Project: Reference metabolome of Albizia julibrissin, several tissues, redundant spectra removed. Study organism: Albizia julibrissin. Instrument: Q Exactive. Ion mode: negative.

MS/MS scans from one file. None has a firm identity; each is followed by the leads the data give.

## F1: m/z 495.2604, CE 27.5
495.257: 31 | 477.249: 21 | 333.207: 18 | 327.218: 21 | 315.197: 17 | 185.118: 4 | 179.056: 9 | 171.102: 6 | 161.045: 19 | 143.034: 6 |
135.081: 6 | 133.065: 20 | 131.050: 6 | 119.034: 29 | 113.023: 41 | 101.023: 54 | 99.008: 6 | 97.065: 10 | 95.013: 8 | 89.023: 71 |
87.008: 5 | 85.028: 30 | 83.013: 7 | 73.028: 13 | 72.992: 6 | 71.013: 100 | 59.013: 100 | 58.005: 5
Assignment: C26H39O9-; most likely C26H40O9 as [M-H]-. No structure assigned.

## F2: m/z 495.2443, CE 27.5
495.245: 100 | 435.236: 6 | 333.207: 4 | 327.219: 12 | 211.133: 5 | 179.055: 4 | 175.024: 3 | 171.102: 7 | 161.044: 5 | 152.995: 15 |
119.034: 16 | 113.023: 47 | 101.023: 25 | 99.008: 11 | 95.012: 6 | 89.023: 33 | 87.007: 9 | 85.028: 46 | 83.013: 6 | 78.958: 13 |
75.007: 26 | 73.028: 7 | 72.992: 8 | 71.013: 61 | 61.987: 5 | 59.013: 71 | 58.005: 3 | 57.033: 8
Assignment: C22H39O12-; most likely C22H40O12 as [M-H]-. No structure assigned.

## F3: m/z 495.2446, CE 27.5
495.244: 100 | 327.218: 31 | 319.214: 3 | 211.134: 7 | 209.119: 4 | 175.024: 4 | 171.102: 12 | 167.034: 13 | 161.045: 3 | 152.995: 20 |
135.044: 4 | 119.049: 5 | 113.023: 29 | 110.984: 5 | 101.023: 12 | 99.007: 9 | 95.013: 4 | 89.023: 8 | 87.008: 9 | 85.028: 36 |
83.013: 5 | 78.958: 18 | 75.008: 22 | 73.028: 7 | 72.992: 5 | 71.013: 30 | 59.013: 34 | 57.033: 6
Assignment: C22H39O12-; most likely C22H40O12 as [M-H]-. No structure assigned.

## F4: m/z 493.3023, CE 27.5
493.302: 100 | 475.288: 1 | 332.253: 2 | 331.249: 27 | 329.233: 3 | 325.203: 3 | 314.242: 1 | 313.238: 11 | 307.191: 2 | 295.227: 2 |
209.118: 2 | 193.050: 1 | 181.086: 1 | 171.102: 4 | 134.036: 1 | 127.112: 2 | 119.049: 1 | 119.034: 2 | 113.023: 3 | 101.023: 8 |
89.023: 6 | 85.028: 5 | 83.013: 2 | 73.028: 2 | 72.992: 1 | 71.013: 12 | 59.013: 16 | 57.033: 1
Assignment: Neutral losses: C6H10O5 to 331.249, C6H12O6 to 313.238. Formula candidates: C25H41N4O6-, score 0.18.

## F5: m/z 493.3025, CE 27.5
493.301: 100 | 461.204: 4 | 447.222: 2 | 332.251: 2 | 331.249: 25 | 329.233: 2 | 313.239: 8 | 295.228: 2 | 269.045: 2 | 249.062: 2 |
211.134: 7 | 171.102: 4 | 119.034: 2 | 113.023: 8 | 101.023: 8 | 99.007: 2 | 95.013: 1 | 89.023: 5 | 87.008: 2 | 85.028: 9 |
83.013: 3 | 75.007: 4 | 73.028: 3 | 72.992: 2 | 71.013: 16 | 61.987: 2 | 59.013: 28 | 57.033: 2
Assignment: Neutral losses: C6H10O5 to 331.249, C6H12O6 to 313.239. Formula candidates: C25H41N4O6-, score 0.08.

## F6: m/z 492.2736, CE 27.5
492.273: 57 (C23H43NO8P- precursor) | 401.235: 1 | 296.231: 9 | 295.228: 100 (C18H31O3- (loss of C5H12NO5P)) | 278.220: 1 | 277.217: 18 (C18H29O2-) | 214.048: 4 (C5H13NO6P-) | 209.118: 1 | 196.143: 1 | 196.037: 16 (C5H11NO5P-) |
195.138: 19 (C12H19O2-) | 179.143: 1 | 171.102: 2 | 171.006: 2 | 152.995: 3 | 140.011: 10 (C2H7NO4P-) | 122.000: 2 | 113.096: 2 | 96.968: 1 | 78.958: 39 |
59.013: 2 | 57.033: 1
Assignment: Tentatively the lipid LPE 18:2;O (C23H44NO8P, [M-H]-).

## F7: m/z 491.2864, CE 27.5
491.286: 100 (C24H43O10- precursor) | 461.053: 2 | 450.280: 5 | 449.276: 43 (C22H41O9- (loss of C2H2O)) | 432.267: 2 | 431.265: 21 (C22H39O8- (loss of C2H4O2)) | 334.069: 2 | 321.082: 2 (C12H17O10- (loss of C12H26)) | 288.227: 4 | 287.223: 41 (C16H31O4-) |
269.213: 4 (C16H29O3-) | 267.072: 2 | 249.061: 2 (C9H13O8-) | 169.123: 3 (C10H17O2-) | 125.024: 3 (C6H5O3-) | 113.023: 5 | 101.023: 8 | 99.007: 3 | 89.023: 2 | 87.008: 5 |
85.028: 10 | 83.013: 3 | 75.008: 2 | 73.028: 4 | 72.992: 2 | 71.013: 19 | 59.013: 41 | 55.018: 2
Assignment: Ion formula probably C24H43O10-. The call may need more than this one scan.

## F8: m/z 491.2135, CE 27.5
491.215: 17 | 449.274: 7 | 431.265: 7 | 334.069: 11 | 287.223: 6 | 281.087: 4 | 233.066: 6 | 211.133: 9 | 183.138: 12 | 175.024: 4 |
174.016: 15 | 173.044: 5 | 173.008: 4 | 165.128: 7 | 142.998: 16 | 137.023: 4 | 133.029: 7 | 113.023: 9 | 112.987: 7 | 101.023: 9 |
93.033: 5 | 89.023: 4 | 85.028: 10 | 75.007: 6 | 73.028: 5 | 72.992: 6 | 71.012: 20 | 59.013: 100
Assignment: C22H35O12-; most likely C22H36O12 as [M-H]-. No structure assigned.

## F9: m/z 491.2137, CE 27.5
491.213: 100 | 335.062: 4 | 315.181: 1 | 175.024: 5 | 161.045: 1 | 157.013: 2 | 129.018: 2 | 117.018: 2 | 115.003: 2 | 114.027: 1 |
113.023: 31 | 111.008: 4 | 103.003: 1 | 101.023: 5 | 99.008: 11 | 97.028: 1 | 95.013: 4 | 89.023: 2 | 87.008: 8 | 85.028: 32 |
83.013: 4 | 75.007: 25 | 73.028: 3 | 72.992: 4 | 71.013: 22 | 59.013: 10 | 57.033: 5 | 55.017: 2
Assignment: Ion formula probably C22H35O12-. The call may need more than this one scan.

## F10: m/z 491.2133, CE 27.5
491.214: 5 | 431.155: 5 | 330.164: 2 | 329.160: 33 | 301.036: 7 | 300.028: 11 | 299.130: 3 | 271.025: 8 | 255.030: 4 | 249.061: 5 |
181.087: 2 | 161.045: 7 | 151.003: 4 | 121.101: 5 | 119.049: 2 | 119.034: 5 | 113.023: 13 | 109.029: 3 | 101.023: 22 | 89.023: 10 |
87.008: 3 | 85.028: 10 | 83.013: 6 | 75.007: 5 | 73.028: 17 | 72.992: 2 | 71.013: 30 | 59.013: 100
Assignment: Ion formula probably C22H35O12-. The call may need more than this one scan.

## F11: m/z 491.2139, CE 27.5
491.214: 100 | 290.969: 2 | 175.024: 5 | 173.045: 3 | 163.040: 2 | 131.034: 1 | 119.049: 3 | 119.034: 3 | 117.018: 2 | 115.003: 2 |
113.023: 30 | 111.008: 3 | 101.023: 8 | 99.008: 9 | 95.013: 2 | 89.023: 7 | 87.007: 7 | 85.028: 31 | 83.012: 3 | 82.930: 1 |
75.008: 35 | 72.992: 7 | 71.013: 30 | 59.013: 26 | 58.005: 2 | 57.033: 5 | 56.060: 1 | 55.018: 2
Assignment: Ion formula probably C22H35O12-. The call may need more than this one scan.

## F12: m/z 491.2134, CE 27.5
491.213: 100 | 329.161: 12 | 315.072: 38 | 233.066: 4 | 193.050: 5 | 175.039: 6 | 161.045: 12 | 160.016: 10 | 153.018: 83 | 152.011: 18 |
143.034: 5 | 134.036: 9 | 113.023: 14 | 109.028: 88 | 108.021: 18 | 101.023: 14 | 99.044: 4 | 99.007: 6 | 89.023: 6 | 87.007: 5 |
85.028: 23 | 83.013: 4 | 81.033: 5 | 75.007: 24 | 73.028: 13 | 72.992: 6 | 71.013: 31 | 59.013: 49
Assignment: Neutral losses: C6H10O5 to 329.161. Fragments with one fitting formula: 108.021 C4H2N3O-.

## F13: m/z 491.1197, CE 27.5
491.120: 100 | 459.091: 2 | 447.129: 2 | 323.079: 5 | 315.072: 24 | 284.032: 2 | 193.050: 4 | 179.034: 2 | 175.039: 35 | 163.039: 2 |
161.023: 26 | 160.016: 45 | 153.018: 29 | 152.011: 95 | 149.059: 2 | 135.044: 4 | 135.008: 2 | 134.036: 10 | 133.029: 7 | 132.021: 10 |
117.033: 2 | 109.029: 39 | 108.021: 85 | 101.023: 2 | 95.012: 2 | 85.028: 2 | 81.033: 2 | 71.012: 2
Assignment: Fragments with one fitting formula: 108.021 C4H2N3O-. Formula candidates: C16H23N6O10S-, score 0.10.

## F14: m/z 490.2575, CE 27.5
490.257: 38 (C23H41NO8P- precursor) | 294.215: 9 | 293.212: 100 (C18H29O3- (loss of C5H12NO5P)) | 275.201: 5 (C18H27O2-) | 256.132: 2 | 223.133: 10 (C13H19O3-) | 214.048: 7 | 196.144: 1 | 196.037: 2 | 195.138: 9 (C12H19O2-) |
171.006: 7 (C3H8O6P-) | 152.995: 7 | 140.011: 4 | 96.968: 3 | 78.958: 42 | 59.012: 3
Assignment: Tentatively the lipid LPE 18:3;O (C23H42NO8P, [M-H]-).

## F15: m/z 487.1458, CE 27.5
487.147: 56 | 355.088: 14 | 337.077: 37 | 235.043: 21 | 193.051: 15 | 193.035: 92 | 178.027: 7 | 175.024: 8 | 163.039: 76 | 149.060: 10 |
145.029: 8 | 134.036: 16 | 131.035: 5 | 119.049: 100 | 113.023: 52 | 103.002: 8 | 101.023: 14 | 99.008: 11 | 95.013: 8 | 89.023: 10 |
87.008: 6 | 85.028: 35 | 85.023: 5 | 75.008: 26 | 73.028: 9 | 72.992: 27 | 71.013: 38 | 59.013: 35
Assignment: C21H27O13-; most likely C21H28O13 as [M-H]-. No structure assigned.

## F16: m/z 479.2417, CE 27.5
479.242: 31 (C22H40O9P- precursor) | 312.226: 10 | 311.223: 100 (C18H31O4- (loss of C4H9O5P)) | 294.219: 1 | 293.212: 17 (C18H29O3- (loss of C4H11O6P)) | 275.200: 1 | 211.133: 12 (C12H19O3-) | 199.133: 3 | 197.118: 5 (C11H17O3-) | 195.138: 2 |
193.122: 3 | 185.022: 7 (C4H10O6P-) | 183.137: 2 | 181.123: 2 | 171.102: 8 (C9H15O3-) | 169.123: 1 | 167.011: 7 (C4H8O5P-) | 165.128: 1 | 151.112: 1 | 139.112: 2 |
129.091: 2 | 113.096: 2 | 111.080: 1 | 110.984: 12 | 99.080: 2 | 83.049: 1 | 78.958: 14 | 57.033: 1
Assignment: C22H40O9P-; most likely C22H41O9P as [M-H]-. No structure assigned.
Possible structures for C22H41O9P [M-H]- (probability): CCCCCC1OC1CC1OC1CCCCCCCC(=O)OCC(O)COP(=O)(O)OC (in silico), p=0.15; not listed, p=0.85

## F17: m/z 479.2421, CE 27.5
479.242: 44 (C22H40O9P- precursor) | 336.984: 1 | 312.227: 9 | 311.223: 100 (C18H31O4- (loss of C4H9O5P)) | 293.212: 9 (C18H29O3- (loss of C4H11O6P)) | 291.198: 1 | 269.792: 1 | 267.232: 1 | 242.152: 1 | 213.147: 1 |
211.134: 8 (C12H19O3-) | 197.119: 1 | 196.143: 1 | 195.139: 12 (C12H19O2-) | 185.021: 5 (C4H10O6P-) | 183.138: 3 | 181.123: 2 | 171.101: 2 | 167.143: 4 | 167.011: 14 (C4H8O5P-) |
152.995: 2 | 149.061: 1 | 110.984: 19 | 78.958: 26 | 77.031: 1 | 71.013: 1 | 59.012: 3
Assignment: C22H40O9P-; most likely C22H41O9P as [M-H]-. No structure assigned.
Possible structures for C22H41O9P [M-H]- (probability): CCCCCC1OC1CC1OC1CCCCCCCC(=O)OCC(O)COP(=O)(O)OC (in silico), p=0.15; not listed, p=0.85

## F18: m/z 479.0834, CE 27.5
479.082: 100 (C21H19O13- precursor) | 379.104: 9 (C18H19O9- (loss of C3O4)) | 317.027: 20 | 316.022: 37 (C15H8O8-•) | 315.013: 11 | 301.028: 12 | 300.024: 12 | 299.020: 56 | 289.036: 9 (C14H9O7- (loss of C7H10O6)) | 287.020: 19 |
273.033: 10 | 272.029: 11 | 271.025: 52 | 259.024: 15 (C13H7O6-) | 255.029: 10 | 245.045: 9 (C13H9O5-) | 243.029: 15 (C13H7O5-) | 227.034: 8 (C13H7O4-) | 217.050: 17 (C12H9O4-) | 215.034: 9 |
199.039: 8 (C12H7O3-) | 178.998: 22 | 171.044: 9 | 151.003: 25 | 139.003: 17 | 111.008: 13 | 107.013: 7 | 65.002: 9
Assignment: [M-H]- of C21H20O13; probably Myricetin-3-O-galactoside, O=c1c(OC2OC(CO)C(O)C(O)C2O)c(-c2cc(O)c(O)c(O)c2)oc2cc(O)cc(O)c12 or a near isomer. Class: Flavonoids.

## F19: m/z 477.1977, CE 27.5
477.198: 100 (C21H33O12- precursor) | 459.186: 4 (C21H31O11- (loss of H2O)) | 415.197: 9 (C20H31O9- (loss of CH2O3)) | 301.166: 7 (C15H25O6- (loss of C6H8O6)) | 267.072: 12 (C9H15O9-) | 249.061: 12 (C9H13O8-) | 227.128: 7 (C12H19O4-) | 209.118: 3 | 184.141: 5 | 183.138: 84 (C11H19O2-) |
175.024: 4 (C6H7O6-) | 165.128: 12 | 157.014: 2 | 117.018: 2 | 115.003: 2 | 113.023: 17 | 103.002: 2 | 99.008: 8 | 95.013: 4 | 89.023: 3 |
87.007: 5 | 85.028: 16 | 75.007: 14 | 73.028: 1 | 72.992: 5 | 71.013: 15 | 59.012: 12 | 57.033: 2
Assignment: Ion formula probably C21H33O12-. The call may need more than this one scan.
Possible structures for C19H30O10 [M+CH3COO]- (probability): COc1cc(CCCO)ccc1OC(CO)COC1OC(CO)C(O)C(O)C1O, p=0.24; not listed, p=0.76
